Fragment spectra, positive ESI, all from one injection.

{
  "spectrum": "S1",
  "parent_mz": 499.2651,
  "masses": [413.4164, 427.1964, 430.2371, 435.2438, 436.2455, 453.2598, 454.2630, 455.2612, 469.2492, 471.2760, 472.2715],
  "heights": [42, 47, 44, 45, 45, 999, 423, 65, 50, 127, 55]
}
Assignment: Ion formula probably C27H40NaO7+. A better scan would help confirm this. (p = 0.78). Eluted at 4.9 min.

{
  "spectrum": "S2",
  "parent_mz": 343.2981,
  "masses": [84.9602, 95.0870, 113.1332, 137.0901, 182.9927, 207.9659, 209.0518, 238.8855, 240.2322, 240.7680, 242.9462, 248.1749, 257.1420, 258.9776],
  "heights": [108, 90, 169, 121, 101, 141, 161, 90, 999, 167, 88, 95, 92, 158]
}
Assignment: Small ions: 113.1332 C8H17+. Eluted at 4.6 min.

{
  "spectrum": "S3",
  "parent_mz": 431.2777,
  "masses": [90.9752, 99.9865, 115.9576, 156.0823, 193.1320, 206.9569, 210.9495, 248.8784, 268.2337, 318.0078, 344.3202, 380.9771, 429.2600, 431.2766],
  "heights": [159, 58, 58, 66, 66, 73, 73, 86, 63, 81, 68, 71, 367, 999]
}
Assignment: Ion formula C24H40NaO5+; adduct and structure open. A better scan would help confirm this. Eluted at 4.8 min.

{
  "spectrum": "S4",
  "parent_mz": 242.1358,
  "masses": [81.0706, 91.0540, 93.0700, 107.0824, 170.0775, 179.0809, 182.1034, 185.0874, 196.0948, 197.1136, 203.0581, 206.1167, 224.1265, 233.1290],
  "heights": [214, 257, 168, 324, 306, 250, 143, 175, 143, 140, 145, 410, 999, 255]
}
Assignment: Mass differences fit CH3NO to 197.1136, C2H6O to 196.0948. Eluted at 4.9 min.

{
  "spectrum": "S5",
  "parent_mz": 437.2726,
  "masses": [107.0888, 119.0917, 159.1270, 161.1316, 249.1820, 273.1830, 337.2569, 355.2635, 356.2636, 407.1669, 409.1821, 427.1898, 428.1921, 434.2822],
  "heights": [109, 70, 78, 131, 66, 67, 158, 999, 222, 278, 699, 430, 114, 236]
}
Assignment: Ion formula probably C25H41O4S+. A better scan would help confirm this. Some main peaks are unassigned, so the spectrum may be mixed. Eluted at 4.9 min.

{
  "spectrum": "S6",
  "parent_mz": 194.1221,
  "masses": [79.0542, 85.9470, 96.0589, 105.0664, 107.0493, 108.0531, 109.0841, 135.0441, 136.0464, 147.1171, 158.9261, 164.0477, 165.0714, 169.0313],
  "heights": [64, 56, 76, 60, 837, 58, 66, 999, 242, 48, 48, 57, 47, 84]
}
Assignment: No confident match or formula. Eluted at 4.8 min.

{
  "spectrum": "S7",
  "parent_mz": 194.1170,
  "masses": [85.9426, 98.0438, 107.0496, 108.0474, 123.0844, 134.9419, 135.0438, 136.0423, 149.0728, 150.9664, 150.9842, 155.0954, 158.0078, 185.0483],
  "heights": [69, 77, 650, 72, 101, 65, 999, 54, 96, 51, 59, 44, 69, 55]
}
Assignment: Ion formula C11H16NO2+; adduct and structure open. A better scan would help confirm this. (p = 0.97). Eluted at 4.6 min.

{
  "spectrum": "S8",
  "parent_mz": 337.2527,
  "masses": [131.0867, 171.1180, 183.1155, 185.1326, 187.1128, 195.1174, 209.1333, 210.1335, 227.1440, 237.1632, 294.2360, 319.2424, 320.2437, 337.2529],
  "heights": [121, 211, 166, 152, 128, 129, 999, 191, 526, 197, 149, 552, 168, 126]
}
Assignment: Fragments: 319.2424 C24H31+, 237.1632 C18H21+, 227.1440 C16H19O+, 209.1333 C16H17+, 195.1174 C15H15+, 185.1326 C14H17+. Ion formula probably C24H33O+. (p = 0.82). Eluted at 4.9 min.

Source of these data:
Species: Clostridium cadaveris
MS platform: maXis
Sample metadata: material: bacterial culture; medium: reinforced clostridial medium with bile salts; strain: Clostridium cadaveris CC44_001G; time: 72 h anaerobic incubation; method: polar C18 reverse phase, positive ESI, maXis Q-ToF; extract: methanol
Study: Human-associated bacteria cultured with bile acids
